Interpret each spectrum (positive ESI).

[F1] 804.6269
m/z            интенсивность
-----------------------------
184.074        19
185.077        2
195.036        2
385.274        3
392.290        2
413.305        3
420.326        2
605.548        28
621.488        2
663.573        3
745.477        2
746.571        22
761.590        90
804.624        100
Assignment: Ion formula C46H88NNaO6P+; adduct and structure open. Another ion of the same compound would help confirm this. Retention 7.4 min.

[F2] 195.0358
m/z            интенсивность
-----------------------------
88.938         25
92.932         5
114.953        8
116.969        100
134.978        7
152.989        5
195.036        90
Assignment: Likely inorganic or metal-containing ion. Estimated probability 0.80. Retention 7.5 min.

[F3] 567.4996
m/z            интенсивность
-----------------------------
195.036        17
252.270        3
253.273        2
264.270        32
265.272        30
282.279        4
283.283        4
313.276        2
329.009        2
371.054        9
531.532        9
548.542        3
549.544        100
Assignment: Ion formula C35H67O5+; adduct and structure open. Some main peaks are unassigned, so the spectrum may be mixed. Retention 7.5 min.

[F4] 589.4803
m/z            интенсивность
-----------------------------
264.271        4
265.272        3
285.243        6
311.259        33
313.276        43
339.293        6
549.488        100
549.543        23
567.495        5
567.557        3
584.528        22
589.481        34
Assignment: Ion formula probably C35H66NaO5+. Retention 7.5 min.
Assigned peaks: 285.243 C17H33O3+; 311.259 C19H35O3+; 589.481 precursor

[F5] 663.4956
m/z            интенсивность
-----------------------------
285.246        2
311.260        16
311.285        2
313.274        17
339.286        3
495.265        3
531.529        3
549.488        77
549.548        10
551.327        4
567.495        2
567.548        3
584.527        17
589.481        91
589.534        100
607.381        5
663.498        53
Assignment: Ion formula probably C41H68NaO5+. Another ion of the same compound would help confirm this. Retention 7.5 min.

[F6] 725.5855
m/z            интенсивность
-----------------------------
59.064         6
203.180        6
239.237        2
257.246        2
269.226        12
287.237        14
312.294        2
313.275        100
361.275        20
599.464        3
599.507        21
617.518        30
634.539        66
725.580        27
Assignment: Ion formula probably C45H77N2O5+. Another ion of the same compound would help confirm this. Estimated probability 0.72. Retention 7.5 min.
Assigned peaks: 203.180 C15H23+; 269.226 C20H29+; 287.237 C20H31O+; 313.275 C19H37O3+; 361.275 C23H37O3+; 617.518 C42H67NO2+•; 634.539 C39H72NO5+ loss of C6H5N; 725.580 precursor

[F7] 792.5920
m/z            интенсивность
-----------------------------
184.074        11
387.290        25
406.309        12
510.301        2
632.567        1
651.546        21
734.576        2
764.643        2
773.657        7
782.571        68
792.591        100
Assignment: Ion formula probably C46H83NO7P+. Retention 7.5 min.

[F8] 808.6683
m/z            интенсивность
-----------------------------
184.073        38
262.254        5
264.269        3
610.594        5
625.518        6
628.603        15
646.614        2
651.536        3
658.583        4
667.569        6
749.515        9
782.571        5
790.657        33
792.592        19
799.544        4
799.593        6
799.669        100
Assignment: Precursor loses H2O to 790.657, C6H12O6 to 628.603. Retention 7.5 min.

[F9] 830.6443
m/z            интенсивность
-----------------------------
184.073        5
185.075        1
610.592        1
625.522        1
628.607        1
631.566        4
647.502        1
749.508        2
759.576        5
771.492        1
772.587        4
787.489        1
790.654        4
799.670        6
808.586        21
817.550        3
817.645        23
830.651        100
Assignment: Probably HexCer 42:3;O2, C48H89NO8, as [M+Na]+. Another ion of the same compound would help confirm this. Estimated probability 0.75. Retention 7.5 min.
Assigned peaks: 184.073 C10H11NNaO+; 628.607 C42H78NO2+; 759.576 C44H80NaO8+ loss of C4H9N; 772.587 C45H81NaO8+•; 817.645 C47H88NNaO8+•; 830.651 precursor

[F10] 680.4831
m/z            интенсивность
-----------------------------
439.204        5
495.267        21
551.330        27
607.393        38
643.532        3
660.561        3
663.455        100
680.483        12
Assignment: [M+NH4]+ of C42H63O4P, probably Tris(2,4-di-tert-butylphenyl)phosphate, CC(C)(C)c1ccc(OP(=O)(Oc2ccc(C(C)(C)C)cc2C(C)(C)C)Oc2ccc(C(C)(C)C)cc2C(C)(C)C)c(C(C)(C)C)c1. Estimated probability 0.73. Retention 7.6 min.
Chance of each structure for C42H63O4P [M+NH4]+: Tris(2,4-di-tert-butylphenyl)phosphate, CC(C)(C)c1ccc(OP(=O)(Oc2ccc(C(C)(C)C)cc2C(C)(C)C)Oc2ccc(C(C)(C)C)cc2C(C)(C)C)c(C(C)(C)C)c1, p=73%; tris(3,5-ditert-butylphenyl) phosphate, CC(C)(C)c1cc(OP(=O)(Oc2cc(C(C)(C)C)cc(C(C)(C)C)c2)Oc2cc(C(C)(C)C)cc(C(C)(C)C)c2)cc(C(C)(C)C)c1, p=4%; none of these, p=23%
Assigned peaks: 439.204 C26H32O4P+; 495.267 C30H40O4P+; 551.330 C34H48O4P+; 607.393 C38H56O4P+ loss of C4H11N; 663.455 C42H64O4P+ loss of NH3; 680.483 precursor

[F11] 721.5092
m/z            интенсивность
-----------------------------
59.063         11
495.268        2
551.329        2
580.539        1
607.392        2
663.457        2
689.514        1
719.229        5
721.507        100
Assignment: Ion formula probably C44H70N2O4P+. Another ion of the same compound would help confirm this. Retention 7.6 min.

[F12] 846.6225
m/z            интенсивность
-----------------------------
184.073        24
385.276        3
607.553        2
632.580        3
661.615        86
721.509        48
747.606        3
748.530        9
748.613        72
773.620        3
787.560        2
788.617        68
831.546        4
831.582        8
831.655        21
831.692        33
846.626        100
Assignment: Probably HexCer 42:3;O2, C48H89NO8, as [M+K]+. Another ion of the same compound would help confirm this. Estimated probability 0.76. Retention 7.6 min.
Assigned peaks: 184.073 C7H15KNO2+; 661.615 C43H81O4+; 748.530 C45H75KNO5+ loss of C3H14O3; 748.613 C45H82NO7+ loss of C3H7KO; 788.617 C46H87KNO6+ loss of C2H2O2; 846.626 precursor

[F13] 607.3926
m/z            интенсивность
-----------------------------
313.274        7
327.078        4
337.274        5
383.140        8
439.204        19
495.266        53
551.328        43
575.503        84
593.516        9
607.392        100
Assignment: Ion formula probably C38H56O4P+. Estimated probability 0.72. Retention 7.6 min.
Chance of each structure for C38H55O4P [M+H]+: CC(C)(C)c1ccc(OP(=O)(Oc2ccc(C(C)(C)C)cc2C(C)(C)C)Oc2ccc(C(C)(C)C)cc2C(C)(C)C)cc1 (in silico), p=12%; (2-tert-butylphenyl) bis(2,4-ditert-butylphenyl) phosphate, CC(C)(C)c1ccc(OP(=O)(Oc2ccccc2C(C)(C)C)Oc2ccc(C(C)(C)C)cc2C(C)(C)C)c(C(C)(C)C)c1, p=4%; CC(C)(C)CC(C)(C)c1ccc(OP(=O)(Oc2ccc(C(C)(C)C)cc2)Oc2ccc(C(C)(C)CC(C)(C)C)cc2)cc1 (in silico), p=3%; none of these, p=81%
Assigned peaks: 327.078 C18H16O4P+; 383.140 C22H24O4P+; 439.204 C26H32O4P+; 495.266 C30H40O4P+; 551.328 C34H48O4P+ loss of C4H8; 607.392 precursor

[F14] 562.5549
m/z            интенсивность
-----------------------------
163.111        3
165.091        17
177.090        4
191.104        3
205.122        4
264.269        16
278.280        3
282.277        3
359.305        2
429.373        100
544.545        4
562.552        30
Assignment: Ion formula probably C37H72NO2+. A better scan would help confirm this. Some main peaks are unassigned, so the spectrum may be mixed. Retention 7.6 min.

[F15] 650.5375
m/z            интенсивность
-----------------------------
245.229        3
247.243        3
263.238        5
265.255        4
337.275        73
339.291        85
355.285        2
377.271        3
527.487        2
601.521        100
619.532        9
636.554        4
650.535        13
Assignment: Ion formula probably C39H72NO6+. Estimated probability 0.56. Retention 7.6 min.
Assigned peaks: 263.238 C18H31O+; 337.275 C21H37O3+; 339.291 C21H39O3+; 650.535 precursor

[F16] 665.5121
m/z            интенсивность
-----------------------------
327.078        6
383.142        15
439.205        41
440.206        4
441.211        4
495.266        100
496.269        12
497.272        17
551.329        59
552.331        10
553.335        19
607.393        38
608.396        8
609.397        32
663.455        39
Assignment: Ion formula C41H70NaO5+; adduct and structure open. Another ion of the same compound would help confirm this. Some main peaks are unassigned, so the spectrum may be mixed. Retention 7.6 min.

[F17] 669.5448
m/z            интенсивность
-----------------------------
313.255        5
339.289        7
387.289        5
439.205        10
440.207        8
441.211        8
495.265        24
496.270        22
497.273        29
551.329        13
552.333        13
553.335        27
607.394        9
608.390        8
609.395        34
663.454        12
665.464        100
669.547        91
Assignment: Ion formula probably C43H73O5+. A better scan would help confirm this. Some main peaks are unassigned, so the spectrum may be mixed. Retention 7.6 min.

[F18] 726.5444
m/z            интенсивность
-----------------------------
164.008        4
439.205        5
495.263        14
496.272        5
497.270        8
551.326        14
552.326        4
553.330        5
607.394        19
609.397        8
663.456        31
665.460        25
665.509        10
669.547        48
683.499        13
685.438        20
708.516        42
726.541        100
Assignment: Ion formula probably C39H78NNaO7P+. Another ion of the same compound would help confirm this. Retention 7.7 min.

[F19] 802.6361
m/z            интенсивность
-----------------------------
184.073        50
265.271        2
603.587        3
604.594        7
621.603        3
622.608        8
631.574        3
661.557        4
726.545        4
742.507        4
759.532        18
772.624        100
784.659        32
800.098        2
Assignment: Likely formula C45H88NO8P ([M+H]+, ion C45H89NO8P+). A better scan would help confirm this. Estimated probability 0.81. Retention 7.7 min.
Assigned peaks: 184.073 C5H15NO4P+; 661.557 C38H78O6P+; 772.624 C44H87NO7P+ loss of CH2O

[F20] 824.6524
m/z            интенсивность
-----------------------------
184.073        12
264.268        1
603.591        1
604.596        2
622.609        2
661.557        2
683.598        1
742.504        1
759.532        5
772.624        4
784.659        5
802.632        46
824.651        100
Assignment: Ion formula probably C48H91NO7P+. Retention 7.7 min.

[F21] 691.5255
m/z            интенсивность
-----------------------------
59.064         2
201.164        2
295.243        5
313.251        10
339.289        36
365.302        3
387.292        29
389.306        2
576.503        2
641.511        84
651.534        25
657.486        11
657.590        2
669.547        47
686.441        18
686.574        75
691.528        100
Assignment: Ion formula probably C43H72NaO5+. Retention 7.7 min.
Assigned peaks: 295.243 C22H31+; 339.289 C21H39O3+; 387.292 C25H39O3+; 691.528 precursor

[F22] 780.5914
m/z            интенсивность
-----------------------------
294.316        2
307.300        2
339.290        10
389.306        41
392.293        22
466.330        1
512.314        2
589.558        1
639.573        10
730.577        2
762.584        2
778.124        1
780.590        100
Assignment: A weak lead: PE O-40:5, C45H82NO7P, [M+H]+. Estimated probability 0.52. Retention 7.7 min.
Assigned peaks: 294.316 C20H40N+; 307.300 C21H39O+; 339.290 C21H39O3+; 389.306 C25H41O3+; 392.293 C20H43NO4P+; 512.314 C27H47NO6P+; 639.573 C43H75O3+; 730.577 C41H81NO7P+ loss of C4H2; 762.584 C45H81NO6P+ loss of H2O; 780.590 precursor

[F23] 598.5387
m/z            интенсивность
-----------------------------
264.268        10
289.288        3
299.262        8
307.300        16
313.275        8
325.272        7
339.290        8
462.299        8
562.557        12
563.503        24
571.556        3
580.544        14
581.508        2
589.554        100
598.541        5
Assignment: Ion formula C36H72NO5+; adduct and structure open. Some main peaks are unassigned, so the spectrum may be mixed. Retention 7.7 min.

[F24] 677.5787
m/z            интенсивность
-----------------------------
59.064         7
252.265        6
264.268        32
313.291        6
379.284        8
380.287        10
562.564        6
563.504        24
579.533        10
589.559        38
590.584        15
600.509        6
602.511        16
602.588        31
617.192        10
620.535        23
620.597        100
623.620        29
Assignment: Likely inorganic or metal-containing ion. A better scan would help confirm this. Estimated probability 0.66. Retention 7.7 min.

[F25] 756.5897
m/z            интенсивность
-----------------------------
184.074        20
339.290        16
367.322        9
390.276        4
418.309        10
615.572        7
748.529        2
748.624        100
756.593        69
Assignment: Ion formula C43H83NO7P+; adduct and structure open. A better scan would help confirm this. Retention 7.7 min.

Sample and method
Organism: Rattus norvegicus
Study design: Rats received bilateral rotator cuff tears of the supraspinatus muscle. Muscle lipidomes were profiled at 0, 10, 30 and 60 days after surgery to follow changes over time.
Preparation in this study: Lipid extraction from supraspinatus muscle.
Time: 30 days after surgery
Setting: left shoulder
Health: rotator cuff tear
Material: supraspinatus muscle
Title: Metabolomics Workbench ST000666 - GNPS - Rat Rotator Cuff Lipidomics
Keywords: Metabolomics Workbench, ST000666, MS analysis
